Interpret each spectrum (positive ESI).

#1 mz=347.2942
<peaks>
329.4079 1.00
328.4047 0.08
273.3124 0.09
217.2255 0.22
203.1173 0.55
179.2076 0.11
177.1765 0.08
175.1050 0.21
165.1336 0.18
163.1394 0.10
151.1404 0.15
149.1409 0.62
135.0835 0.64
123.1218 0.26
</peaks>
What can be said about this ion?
The ion is C23H39O2+. A better scan would help confirm this. Some main peaks are unassigned, so the spectrum may be mixed. Elutes at 2127 s.

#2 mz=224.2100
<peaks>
207.1854 0.24 C13H23N2+ loss of NH3
206.1161 0.17
182.1537 0.42
181.1700 0.26 C11H21N2+ loss of C2H5N
167.1542 1.00 C10H19N2+ loss of C3H7N
165.1383 0.14 C10H17N2+ loss of C3H9N
165.0547 0.51
164.1434 0.67 C11H18N+ loss of C2H8N2
164.1069 0.23
153.1391 0.18 C9H17N2+ loss of C4H9N
125.1074 0.47 C7H13N2+ loss of C6H13N
121.0650 0.21
100.1120 0.20 C6H14N+ loss of C7H12N2
98.0964 0.17 C6H12N+ loss of C7H14N2
</peaks>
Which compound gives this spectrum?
Likely formula C13H25N3 ([M+H]+, ion C13H26N3+). A better scan would help confirm this. (p = 0.79). Elutes at 2129 s.

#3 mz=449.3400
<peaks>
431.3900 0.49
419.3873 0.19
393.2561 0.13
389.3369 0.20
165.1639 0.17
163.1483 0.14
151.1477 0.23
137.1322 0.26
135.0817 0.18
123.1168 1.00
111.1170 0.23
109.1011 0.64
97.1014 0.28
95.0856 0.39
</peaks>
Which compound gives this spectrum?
Low-mass fragments fit 165.1639 C12H21+, 163.1483 C12H19+, 137.1322 C10H17+, 135.0817 C9H11O+, 123.1168 C9H15+, 111.1170 C8H15+, 109.1011 C8H13+, 97.1014 C7H13+, 95.0856 C7H11+. Formula: undetermined. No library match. Elutes at 2132 s.

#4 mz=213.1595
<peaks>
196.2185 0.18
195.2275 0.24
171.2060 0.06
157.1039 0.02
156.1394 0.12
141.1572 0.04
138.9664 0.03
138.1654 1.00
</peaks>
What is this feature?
Ion formula probably C11H21N2O2+. Some main peaks are unassigned, so the spectrum may be mixed. Elutes at 2133 s.

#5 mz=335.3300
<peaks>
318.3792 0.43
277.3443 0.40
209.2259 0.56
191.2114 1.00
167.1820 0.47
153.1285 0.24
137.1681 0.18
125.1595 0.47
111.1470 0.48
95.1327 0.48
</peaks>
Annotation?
The ion is C23H43O+. A better scan would help confirm this. Some main peaks are unassigned, so the spectrum may be mixed. Elutes at 2135 s.

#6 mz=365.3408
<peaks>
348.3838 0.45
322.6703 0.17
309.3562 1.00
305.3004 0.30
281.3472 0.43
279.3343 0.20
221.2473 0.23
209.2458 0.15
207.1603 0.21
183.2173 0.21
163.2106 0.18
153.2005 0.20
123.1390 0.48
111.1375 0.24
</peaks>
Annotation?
The ion is C24H45O2+. A better scan would help confirm this. Some main peaks are unassigned, so the spectrum may be mixed. Elutes at 2138 s.

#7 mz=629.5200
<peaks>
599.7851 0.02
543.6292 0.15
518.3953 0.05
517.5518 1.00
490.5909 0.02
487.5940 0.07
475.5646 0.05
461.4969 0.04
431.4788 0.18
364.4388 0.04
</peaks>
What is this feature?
Likely inorganic or metal-containing ion. (p = 0.80). Elutes at 2140 s.

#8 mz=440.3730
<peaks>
422.4004 1.00
405.3738 0.36
394.3995 0.21
377.3787 0.39
340.3240 0.15
323.3284 0.28
298.3100 0.19 C19H40NO+ loss of C7H10O3
165.1641 0.15 C12H21+
140.1436 0.44 C9H18N+
123.1169 0.99 C9H15+
111.1171 0.25 C8H15+
109.1014 0.54 C8H13+
97.1012 0.15 C7H13+
95.0858 0.34 C7H11+
</peaks>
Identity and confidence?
Ion formula probably C26H50NO4+. (p = 0.77). Elutes at 2140 s.

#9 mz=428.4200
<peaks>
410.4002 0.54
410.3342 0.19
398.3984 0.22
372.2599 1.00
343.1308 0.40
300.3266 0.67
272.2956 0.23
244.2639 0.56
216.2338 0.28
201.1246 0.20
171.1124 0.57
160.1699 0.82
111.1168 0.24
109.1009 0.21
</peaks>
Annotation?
Low-mass fragments fit 160.1699 C9H22NO+, 111.1168 C8H15+, 109.1009 C8H13+. Formula: undetermined. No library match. Elutes at 2142 s.

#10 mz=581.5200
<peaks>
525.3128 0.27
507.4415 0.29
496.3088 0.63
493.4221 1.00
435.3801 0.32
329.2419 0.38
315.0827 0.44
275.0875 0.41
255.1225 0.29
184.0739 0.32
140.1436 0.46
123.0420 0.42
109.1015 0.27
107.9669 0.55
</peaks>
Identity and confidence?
Low-mass fragments fit 140.1436 C9H18N+, 109.1015 C8H13+. Formula: undetermined. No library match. Elutes at 2147 s.

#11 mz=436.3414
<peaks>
418.3687 0.59
398.3118 0.18
378.3416 0.25
308.3309 0.23 C21H42N+ loss of C5H4O4
154.1227 0.85 C9H16NO+
152.0709 0.15 C8H10NO2+
140.1071 1.00 C8H14NO+
123.1171 0.46 C9H15+
123.0802 0.17 C8H11O+
111.1165 0.27 C8H15+
100.1114 0.16 C6H14N+
98.0603 0.17 C5H8NO+
97.1013 0.51 C7H13+
95.0857 0.39 C7H11+
</peaks>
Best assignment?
Ion formula probably C26H46NO4+. (p = 0.82). Elutes at 2148 s.

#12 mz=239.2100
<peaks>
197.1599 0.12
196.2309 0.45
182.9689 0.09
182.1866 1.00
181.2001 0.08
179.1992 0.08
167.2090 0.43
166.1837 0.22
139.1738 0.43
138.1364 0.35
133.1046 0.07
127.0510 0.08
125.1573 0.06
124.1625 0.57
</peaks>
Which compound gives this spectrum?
The ion is C14H27N2O+. A better scan would help confirm this. Some main peaks are unassigned, so the spectrum may be mixed. Elutes at 2155 s.

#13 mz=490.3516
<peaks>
473.3746 0.08
472.4614 0.24
472.4022 0.13
452.3055 0.06
445.5043 0.07
378.2979 1.00 C23H40NO3+ loss of C6H8O2
275.9476 0.06
253.0447 0.07
123.1169 0.19 C9H15+
121.1028 0.06
110.0246 0.06 C5H4NO2+
109.1008 0.16 C8H13+
108.8724 0.06
95.0861 0.11 C7H11+
</peaks>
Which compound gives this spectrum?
Ion formula probably C29H48NO5+. A better scan would help confirm this. (p = 0.74). Elutes at 2159 s.

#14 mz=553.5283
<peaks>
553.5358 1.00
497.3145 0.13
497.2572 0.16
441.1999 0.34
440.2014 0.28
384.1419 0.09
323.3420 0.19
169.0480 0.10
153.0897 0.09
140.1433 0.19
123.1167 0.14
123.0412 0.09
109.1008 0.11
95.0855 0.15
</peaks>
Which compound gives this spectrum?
Low-mass fragments fit 140.1433 C9H18N+, 123.1167 C9H15+, 109.1008 C8H13+, 95.0855 C7H11+. Formula: undetermined. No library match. Elutes at 2166 s.

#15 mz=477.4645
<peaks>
364.2804 0.15
193.1948 0.08 C14H25+
165.1639 0.13 C12H21+
151.1482 0.49 C11H19+
149.1323 0.08 C11H17+
137.1325 0.35 C10H17+
127.1119 0.12 C8H15O+
125.1326 0.11 C9H17+
123.1169 0.59 C9H15+
111.1170 0.25 C8H15+
109.1013 1.00 C8H13+
102.1278 0.08
97.1013 0.28 C7H13+
95.0857 0.38 C7H11+
</peaks>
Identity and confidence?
Ion formula probably C32H61O2+. (p = 0.59). Elutes at 2167 s.

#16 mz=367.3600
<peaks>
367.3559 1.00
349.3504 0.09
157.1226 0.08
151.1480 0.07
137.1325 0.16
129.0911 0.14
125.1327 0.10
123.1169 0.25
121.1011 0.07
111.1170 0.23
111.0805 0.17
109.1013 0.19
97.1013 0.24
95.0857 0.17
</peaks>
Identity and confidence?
Losses from the precursor: H2O to 349.3504. Low-mass fragments fit 151.1480 C11H19+, 137.1325 C10H17+, 125.1327 C9H17+, 123.1169 C9H15+, 121.1011 C9H13+, 111.1170 C8H15+, 109.1013 C8H13+, 97.1013 C7H13+, 95.0857 C7H11+. Formula: undetermined. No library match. Elutes at 2185 s.

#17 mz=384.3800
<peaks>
384.3833 1.00 C24H50NO2+ (precursor)
366.3760 0.03 C24H48NO+ loss of H2O
356.3797 0.07
355.3770 0.06
354.3730 0.08 C23H48NO+ loss of CH2O
338.3412 0.04 C22H44NO+ loss of C2H6O
328.3585 0.02 C21H46NO+ loss of C3H4O
328.0816 0.09
325.3371 0.04
324.3317 0.04
323.3311 0.31 C22H43O+ loss of C2H7NO
298.3107 0.23 C19H40NO+ loss of C5H10O
282.2792 0.03 C18H36NO+ loss of C6H14O
103.0755 0.09 C5H11O2+
</peaks>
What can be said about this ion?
Ion formula probably C24H50NO2+. (p = 0.79). Elutes at 2187 s.

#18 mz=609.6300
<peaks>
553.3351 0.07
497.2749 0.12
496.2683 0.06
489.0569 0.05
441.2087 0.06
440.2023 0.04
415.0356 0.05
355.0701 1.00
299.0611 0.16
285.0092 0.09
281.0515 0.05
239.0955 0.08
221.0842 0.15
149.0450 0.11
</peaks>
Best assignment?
Likely siloxane background ion. (p = 0.95). Elutes at 2193 s.

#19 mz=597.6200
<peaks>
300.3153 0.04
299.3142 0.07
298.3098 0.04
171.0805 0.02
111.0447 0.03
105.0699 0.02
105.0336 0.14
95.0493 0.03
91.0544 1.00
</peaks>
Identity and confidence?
Low-mass fragments fit 91.0544 C7H7+. Tentative formulas, best first: C39H81O3+ (score 0.37, explains 59%). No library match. Elutes at 2194 s.

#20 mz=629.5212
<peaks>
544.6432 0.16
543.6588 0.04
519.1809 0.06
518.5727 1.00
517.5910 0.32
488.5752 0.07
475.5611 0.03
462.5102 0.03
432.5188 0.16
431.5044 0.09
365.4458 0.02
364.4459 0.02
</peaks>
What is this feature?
Likely inorganic or metal-containing ion. A better scan would help confirm this. (p = 0.78). Elutes at 2200 s.

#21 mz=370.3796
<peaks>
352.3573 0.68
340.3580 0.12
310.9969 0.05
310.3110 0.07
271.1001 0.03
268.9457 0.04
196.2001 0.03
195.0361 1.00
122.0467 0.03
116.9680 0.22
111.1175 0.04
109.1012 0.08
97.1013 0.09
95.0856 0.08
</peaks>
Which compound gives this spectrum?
Low-mass fragments fit 109.1012 C8H13+, 97.1013 C7H13+, 95.0856 C7H11+. Formula: undetermined. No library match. Elutes at 2200 s.

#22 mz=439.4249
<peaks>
439.4264 1.00 C27H55N2O2+ (precursor)
406.4043 0.07
383.1409 0.09
350.3416 0.05 C23H44NO+ loss of C4H11NO
327.0782 0.09
310.3102 0.03 C20H40NO+ loss of C7H15NO
284.2949 0.16 C18H38NO+ loss of C9H17NO
211.1119 0.01
156.1384 0.18 C9H18NO+
140.1432 0.01 C9H18N+
140.1066 0.01 C8H14NO+
138.1277 0.11 C9H16N+
123.1170 0.11 C9H15+
100.0759 0.02 C5H10NO+
</peaks>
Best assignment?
Tentatively CCCCCCCCCCCCCCCCCC(=O)NC1CC(C)(C)N(O)C(C)(C)C1 or a related isomer (C27H54N2O2, [M+H]+). (p = 0.63). Elutes at 2201 s.
Chance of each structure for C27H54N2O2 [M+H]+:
  CCCCCCCCCCCCCCCCCC(=O)NC1CC(C)(C)N(O)C(C)(C)C1 (0.63)
  other (0.37)

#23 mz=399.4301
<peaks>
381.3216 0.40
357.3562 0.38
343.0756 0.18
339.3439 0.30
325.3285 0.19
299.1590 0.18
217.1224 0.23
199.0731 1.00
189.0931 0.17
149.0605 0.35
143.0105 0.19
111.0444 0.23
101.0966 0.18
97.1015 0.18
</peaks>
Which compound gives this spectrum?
Low-mass fragments fit 97.1015 C7H13+. Formula: undetermined. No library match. Elutes at 2206 s.

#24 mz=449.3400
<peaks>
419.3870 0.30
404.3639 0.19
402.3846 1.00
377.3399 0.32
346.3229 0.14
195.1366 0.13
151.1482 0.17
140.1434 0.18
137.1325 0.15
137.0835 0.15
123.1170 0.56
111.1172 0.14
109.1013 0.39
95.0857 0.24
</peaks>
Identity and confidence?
Low-mass fragments fit 151.1482 C11H19+, 140.1434 C9H18N+, 137.1325 C10H17+, 123.1170 C9H15+, 111.1172 C8H15+, 109.1013 C8H13+, 95.0857 C7H11+. Formula: undetermined. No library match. Elutes at 2215 s.

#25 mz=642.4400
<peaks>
597.3760 0.07 C36H53O7+ loss of C2H7N
491.3345 0.08 C29H47O6+ loss of C9H13NO
489.3233 0.04 C29H45O6+ loss of C9H15NO
385.2946 0.42 C22H41O5+
367.2835 0.05 C22H39O4+
356.3896 0.05 C23H50NO+
255.2308 0.05 C16H31O2+
251.0912 0.05 C13H15O5+
239.2368 0.14 C16H31O+
201.0908 0.04 C13H13O2+
129.0546 0.44 C6H9O3+
111.0440 0.26 C6H7O2+
105.0335 0.17 C7H5O+
91.0543 1.00 C7H7+
</peaks>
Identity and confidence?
Likely formula C38H56O7 ([M+NH4]+, ion C38H60NO7+). (p = 0.81). Elutes at 2217 s.

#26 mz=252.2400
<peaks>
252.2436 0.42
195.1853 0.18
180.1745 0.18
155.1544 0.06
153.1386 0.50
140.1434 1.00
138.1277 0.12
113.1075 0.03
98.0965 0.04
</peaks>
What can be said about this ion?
Formula: undetermined. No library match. Elutes at 2220 s.

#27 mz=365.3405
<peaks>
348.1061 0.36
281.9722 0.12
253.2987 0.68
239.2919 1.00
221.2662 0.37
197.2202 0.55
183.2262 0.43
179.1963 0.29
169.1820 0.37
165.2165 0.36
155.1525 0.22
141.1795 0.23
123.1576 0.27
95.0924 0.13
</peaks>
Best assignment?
The ion is C24H45O2+. A better scan would help confirm this. Some main peaks are unassigned, so the spectrum may be mixed. Elutes at 2223 s.

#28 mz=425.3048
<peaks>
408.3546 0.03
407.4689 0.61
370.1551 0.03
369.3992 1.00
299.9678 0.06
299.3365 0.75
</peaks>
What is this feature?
The ion is C28H41O3+. A better scan would help confirm this. Some main peaks are unassigned, so the spectrum may be mixed. Elutes at 2228 s.

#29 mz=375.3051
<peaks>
375.3041 1.00 C28H39+ (precursor)
360.2811 0.05
319.2421 0.07 C24H31+ loss of C4H8
263.1795 0.23 C20H23+ loss of C8H16
207.1167 0.62 C16H15+ loss of C12H24
</peaks>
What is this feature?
Ion formula probably C28H39+. (p = 0.75). Elutes at 2228 s.

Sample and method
Organism or sample type: Homo sapiens
Acquired on: LTQ Orbitrap Velos
Study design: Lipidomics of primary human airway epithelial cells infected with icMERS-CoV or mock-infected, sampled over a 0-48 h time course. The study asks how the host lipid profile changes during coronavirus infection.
Time: 48 h
Treatment: icMERS-CoV infection
Method: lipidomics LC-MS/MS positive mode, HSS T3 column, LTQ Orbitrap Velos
Material: primary human airway epithelial cells
Data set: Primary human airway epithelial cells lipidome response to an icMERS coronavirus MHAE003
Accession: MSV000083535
